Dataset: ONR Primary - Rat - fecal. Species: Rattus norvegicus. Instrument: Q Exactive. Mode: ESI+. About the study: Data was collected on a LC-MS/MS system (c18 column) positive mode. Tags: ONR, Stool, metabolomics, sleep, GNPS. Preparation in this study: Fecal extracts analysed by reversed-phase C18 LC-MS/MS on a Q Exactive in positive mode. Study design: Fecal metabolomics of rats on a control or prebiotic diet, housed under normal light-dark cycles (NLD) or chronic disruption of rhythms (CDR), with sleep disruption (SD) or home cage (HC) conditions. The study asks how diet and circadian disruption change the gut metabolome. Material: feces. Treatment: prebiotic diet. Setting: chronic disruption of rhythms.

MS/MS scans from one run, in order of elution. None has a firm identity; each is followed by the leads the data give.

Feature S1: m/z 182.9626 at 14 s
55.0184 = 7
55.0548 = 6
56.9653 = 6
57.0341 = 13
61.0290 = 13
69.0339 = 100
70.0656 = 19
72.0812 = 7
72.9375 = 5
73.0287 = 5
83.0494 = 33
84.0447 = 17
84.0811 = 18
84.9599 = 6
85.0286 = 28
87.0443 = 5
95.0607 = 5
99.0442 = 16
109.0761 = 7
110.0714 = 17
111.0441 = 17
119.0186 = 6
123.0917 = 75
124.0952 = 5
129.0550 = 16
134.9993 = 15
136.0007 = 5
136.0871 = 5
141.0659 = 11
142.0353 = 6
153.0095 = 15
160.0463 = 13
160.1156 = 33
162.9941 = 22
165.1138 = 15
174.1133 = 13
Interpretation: No confident match or formula.

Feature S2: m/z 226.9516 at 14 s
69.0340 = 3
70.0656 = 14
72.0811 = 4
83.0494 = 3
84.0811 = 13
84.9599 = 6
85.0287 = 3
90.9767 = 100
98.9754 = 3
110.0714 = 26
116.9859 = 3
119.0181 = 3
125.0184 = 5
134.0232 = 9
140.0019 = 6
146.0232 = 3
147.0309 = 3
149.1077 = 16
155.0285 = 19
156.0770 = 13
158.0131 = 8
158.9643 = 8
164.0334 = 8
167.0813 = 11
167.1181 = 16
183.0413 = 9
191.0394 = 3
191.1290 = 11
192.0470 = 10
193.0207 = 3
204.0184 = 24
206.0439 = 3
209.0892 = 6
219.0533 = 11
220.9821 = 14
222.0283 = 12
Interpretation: No confident match or formula.

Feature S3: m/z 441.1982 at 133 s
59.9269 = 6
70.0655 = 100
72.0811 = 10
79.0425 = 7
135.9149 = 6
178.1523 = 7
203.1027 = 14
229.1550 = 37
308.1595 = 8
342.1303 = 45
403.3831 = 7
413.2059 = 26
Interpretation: Fragments with one fitting formula: 72.0811 C4H10N+, 70.0655 C4H8N+.

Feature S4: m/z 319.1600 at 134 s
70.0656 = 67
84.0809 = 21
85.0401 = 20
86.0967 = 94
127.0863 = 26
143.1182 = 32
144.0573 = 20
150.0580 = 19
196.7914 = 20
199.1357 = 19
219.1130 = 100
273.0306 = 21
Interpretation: Fragments with one fitting formula: 143.1182 C7H15N2O+, 86.0967 C5H12N+, 85.0401 C3H5N2O+, 84.0809 C5H10N+, 70.0656 C4H8N+.

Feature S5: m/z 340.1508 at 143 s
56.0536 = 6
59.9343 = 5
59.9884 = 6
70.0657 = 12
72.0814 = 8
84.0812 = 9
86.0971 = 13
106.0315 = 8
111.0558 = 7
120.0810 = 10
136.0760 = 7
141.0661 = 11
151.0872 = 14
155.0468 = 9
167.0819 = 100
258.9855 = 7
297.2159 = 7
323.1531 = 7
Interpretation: Fragments with one fitting formula: 167.0819 C8H11N2O2+, 151.0872 C8H11N2O+, 141.0661 C6H9N2O2+, 120.0810 C8H10N+, 86.0971 C5H12N+, 84.0812 C5H10N+, 72.0814 C4H10N+, 70.0657 C4H8N+. Formula candidates: C15H22N3O6+ (64% of fragment height).

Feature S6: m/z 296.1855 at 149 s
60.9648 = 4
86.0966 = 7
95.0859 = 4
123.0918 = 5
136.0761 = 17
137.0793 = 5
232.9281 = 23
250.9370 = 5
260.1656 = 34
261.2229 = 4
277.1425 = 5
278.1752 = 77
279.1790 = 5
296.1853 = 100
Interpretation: Neutral losses: H2O to 278.1752, 2 H2O to 260.1656. Assigned ions: 278.1752 C16H24NO3+, 260.1656 C16H22NO2+. Likely formula C16H25NO4 ([M+H]+, ion C16H26NO4+).
Candidates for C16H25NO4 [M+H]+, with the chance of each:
Serratanidine, CC1(O)CC(O)C23CCCN4CCCC42C(=O)CC3C1O: 13%
CC1CC(=O)C23CCCN4CCCC2(O)C4(O)CC3C1O: 7%
CC1CC23C4CCC[N+]2([O-])CCCC3(O)C(CC4=O)C1O: 3%
not listed: 77%

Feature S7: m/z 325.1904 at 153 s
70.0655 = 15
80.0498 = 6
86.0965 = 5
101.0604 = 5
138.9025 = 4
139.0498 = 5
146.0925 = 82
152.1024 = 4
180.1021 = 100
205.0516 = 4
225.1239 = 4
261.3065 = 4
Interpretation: Formula candidates: C12H29N4O4S+ (76% of fragment height). If right, neutral C12H28N4O4S, [M+H]+. Assuming C12H29N4O4S+: peaks explained: 180.1021 C10H14NO2+, 146.0925 C5H12N3O2+, 101.0604 C5H9O2+, 86.0965 C5H12N+, 80.0498 C5H6N+, 70.0655 C4H8N+.

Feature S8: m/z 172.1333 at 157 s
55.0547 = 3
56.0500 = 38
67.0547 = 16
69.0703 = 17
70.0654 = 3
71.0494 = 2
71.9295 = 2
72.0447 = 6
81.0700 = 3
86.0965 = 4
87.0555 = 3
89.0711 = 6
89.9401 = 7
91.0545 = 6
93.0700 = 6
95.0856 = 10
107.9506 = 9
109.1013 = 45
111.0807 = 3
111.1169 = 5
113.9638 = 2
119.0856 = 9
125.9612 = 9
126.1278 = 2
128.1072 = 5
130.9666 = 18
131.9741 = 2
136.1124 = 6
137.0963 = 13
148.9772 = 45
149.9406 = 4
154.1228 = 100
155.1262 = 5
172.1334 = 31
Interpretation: Neutral losses: H2O to 154.1228, H2O + NH3 to 137.0963. Peaks explained: 154.1228 C9H16NO+, 137.0963 C9H13O+, 109.1013 C8H13+, 69.0703 C5H9+, 67.0547 C5H7+, 56.0500 C3H6N+. Likely formula C9H17NO2 ([M+H]+, ion C9H18NO2+).
Candidates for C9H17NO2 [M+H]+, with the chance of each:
gabapentin, NCC1(CC(=O)O)CCCCC1: 35%
not listed: 65%

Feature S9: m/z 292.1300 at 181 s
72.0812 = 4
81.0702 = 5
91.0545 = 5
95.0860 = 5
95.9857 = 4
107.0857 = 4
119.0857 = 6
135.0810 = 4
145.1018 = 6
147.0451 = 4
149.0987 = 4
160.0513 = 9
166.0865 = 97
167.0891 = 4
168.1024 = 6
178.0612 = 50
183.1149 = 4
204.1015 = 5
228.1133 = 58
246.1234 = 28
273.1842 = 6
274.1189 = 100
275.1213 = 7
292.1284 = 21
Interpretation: Neutral losses: H2O to 274.1189, CH2O2 + H2O to 228.1133. Peaks explained: 274.1189 C14H16N3O3+, 228.1133 C13H14N3O+, 178.0612 C8H8N3O2+, 166.0865 C9H12NO2+. Likely formula C14H17N3O4 ([M+H]+, ion C14H18N3O4+).

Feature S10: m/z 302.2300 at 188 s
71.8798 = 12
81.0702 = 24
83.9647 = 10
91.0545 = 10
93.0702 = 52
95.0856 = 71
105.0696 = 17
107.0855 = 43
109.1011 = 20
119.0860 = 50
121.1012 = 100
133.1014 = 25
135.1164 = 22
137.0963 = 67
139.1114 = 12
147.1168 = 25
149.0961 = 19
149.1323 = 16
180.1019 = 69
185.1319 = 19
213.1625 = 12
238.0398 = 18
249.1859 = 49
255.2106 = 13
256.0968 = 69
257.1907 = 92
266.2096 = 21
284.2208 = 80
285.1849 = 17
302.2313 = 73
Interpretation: Neutral losses: H2O to 284.2208, 2 H2O to 266.2096. Fragments with one fitting formula: 95.0856 C7H11+, 93.0702 C7H9+, 91.0545 C7H7+, 81.0702 C6H9+.

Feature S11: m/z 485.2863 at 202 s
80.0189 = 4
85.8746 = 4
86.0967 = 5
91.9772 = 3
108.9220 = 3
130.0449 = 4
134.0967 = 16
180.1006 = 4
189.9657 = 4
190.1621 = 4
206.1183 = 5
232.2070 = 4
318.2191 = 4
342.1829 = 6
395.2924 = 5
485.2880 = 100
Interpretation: Fragments with one fitting formula: 134.0967 C9H12N+, 86.0967 C5H12N+.

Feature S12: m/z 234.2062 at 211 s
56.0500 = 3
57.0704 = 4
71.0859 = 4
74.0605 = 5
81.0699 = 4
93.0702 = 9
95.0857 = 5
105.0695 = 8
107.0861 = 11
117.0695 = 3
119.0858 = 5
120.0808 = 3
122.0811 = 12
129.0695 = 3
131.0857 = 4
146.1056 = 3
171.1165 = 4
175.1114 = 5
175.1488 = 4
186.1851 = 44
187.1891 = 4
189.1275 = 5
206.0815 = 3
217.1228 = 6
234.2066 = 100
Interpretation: Peaks explained: 186.1851 C11H24NO+, 122.0811 C4H12NO3+, 107.0861 C8H11+. Tentative composition C12H28NO3+.

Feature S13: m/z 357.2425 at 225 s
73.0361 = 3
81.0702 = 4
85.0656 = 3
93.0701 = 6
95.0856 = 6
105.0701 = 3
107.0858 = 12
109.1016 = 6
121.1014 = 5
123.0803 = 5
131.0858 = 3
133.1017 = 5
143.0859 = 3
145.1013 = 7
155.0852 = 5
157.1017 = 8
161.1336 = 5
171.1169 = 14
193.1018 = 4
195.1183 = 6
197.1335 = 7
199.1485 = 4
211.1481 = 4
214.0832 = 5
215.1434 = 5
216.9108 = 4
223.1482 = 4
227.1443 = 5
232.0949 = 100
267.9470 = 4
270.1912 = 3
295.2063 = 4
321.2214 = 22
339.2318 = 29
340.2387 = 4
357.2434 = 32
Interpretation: Neutral losses: H2O to 339.2318, 2 H2O to 321.2214. Main product ions: 339.2318 C23H31O2+, 321.2214 C23H29O+, 171.1169 C13H15+. Tentative composition C23H33O3+.

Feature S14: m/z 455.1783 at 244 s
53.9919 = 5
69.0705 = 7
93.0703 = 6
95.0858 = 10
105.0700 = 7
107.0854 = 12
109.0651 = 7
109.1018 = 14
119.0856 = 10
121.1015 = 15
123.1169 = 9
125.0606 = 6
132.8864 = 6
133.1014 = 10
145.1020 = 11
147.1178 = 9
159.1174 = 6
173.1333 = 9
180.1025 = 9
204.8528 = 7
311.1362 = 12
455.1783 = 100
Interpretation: Tentative composition C22H28N2NaO7+. This ion alone may not settle the call.

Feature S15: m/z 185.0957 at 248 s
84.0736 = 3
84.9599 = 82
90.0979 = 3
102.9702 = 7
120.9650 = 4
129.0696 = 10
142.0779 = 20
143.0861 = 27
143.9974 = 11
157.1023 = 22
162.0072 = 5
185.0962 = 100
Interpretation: Neutral losses: CO to 157.1023, C2H2O to 143.0861. Composition C13H13O+; not identified further. Possibly formed in the source.
